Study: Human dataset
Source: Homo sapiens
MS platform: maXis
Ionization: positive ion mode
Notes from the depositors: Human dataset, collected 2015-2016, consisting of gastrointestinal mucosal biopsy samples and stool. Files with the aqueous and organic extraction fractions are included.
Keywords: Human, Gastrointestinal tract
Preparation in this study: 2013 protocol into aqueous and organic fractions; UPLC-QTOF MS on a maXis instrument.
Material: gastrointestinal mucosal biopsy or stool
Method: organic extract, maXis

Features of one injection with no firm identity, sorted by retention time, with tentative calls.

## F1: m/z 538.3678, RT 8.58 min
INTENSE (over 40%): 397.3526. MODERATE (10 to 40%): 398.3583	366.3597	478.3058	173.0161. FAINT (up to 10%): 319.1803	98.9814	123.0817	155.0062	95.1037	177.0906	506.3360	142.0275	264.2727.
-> Precursor loses C2H8NO4P to 397.3526.

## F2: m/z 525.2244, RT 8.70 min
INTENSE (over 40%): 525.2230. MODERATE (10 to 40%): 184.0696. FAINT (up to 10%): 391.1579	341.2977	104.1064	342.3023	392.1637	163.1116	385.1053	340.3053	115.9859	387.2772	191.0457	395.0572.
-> By mass alone: 104.1064 C5H14NO+. Possible markers: 104.1064 (choline).

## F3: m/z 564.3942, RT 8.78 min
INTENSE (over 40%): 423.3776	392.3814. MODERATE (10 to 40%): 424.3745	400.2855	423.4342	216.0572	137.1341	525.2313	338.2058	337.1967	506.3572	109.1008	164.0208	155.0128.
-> Precursor loses C2H8NO4P to 423.3776. By mass alone: 137.1341 C10H17+.

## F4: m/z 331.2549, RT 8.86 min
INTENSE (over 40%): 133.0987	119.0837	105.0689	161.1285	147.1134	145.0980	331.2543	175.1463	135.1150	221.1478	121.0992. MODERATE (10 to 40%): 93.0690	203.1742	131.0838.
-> Unassigned.

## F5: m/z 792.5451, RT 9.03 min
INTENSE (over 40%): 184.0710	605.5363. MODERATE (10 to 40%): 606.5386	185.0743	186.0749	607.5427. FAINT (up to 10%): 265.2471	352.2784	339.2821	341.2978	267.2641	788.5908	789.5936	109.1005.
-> Tentative composition C43H80NNaO8P+. This ion alone may not settle the call.

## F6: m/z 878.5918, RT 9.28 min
INTENSE (over 40%): 184.0696	264.2620	536.4880 [C37H62NO+]	518.4767. MODERATE (10 to 40%): 537.4861	282.2695	185.0726	265.2654	305.9715	506.4760	861.5817	252.2608	519.4789	875.5649.
-> Tentative composition C47H86NNaO10P+. This ion alone may not settle the call.

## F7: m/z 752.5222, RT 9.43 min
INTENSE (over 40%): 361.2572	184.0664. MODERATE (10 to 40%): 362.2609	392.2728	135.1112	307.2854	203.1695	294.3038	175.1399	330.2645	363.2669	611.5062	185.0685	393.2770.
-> Precursor loses C2H8NO4P to 611.5062.

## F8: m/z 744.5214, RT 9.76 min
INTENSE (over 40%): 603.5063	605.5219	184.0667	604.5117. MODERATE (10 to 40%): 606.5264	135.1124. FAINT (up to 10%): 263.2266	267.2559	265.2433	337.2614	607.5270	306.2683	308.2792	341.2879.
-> Precursor loses C2H8NO4P to 603.5063. By mass alone: 135.1124 C5H15N2O2+.

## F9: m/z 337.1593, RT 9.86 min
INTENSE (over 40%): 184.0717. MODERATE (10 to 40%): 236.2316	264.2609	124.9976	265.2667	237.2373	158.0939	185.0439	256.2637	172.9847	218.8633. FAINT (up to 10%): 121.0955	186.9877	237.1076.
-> No confident match or formula.

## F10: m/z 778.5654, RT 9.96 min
INTENSE (over 40%): 184.0728 [C5H15NO4P+]. MODERATE (10 to 40%): 387.2858	146.9808	185.0761	389.3015. FAINT (up to 10%): 361.2743 [C23H37O3+]	392.2857	591.5204 [C34H71O7+ (loss of C7H10NO3P)]	599.4922	597.4763	335.3307 [C23H43O+]	393.2863	617.5090 [C39H70O3P+ (loss of C2H11NO7)]	307.2963.
-> A weak lead: PC 33:1;O2, C41H80NO10P, [M+H]+. This scan alone may not settle the call.

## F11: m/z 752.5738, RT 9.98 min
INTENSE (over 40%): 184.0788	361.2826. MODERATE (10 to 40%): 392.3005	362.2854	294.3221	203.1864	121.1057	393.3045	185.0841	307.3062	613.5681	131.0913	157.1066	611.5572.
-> Precursor loses C2H8NO4P to 611.5572.

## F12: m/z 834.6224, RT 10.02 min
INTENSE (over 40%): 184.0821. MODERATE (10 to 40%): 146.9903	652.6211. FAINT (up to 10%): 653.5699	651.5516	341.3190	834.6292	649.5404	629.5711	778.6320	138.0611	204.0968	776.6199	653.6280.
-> Tentative composition C47H90KNO6P+. This ion alone may not settle the call.

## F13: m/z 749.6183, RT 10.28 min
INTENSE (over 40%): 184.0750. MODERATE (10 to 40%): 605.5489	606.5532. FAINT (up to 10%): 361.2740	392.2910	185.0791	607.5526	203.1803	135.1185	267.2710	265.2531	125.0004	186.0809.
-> Formula candidates: C41H86N2O7P+ (score 0.13, explains 97%).

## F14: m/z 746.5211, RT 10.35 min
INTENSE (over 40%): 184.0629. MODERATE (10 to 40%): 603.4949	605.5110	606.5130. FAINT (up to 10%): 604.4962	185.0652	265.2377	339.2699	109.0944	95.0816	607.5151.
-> Formula candidates: C43H72NO9+ (score 0.20, explains 80%).

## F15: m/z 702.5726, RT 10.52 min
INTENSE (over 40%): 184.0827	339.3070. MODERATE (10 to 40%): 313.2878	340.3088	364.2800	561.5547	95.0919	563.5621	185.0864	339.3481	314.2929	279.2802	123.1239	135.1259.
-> Precursor loses C2H8NO4P to 561.5547.
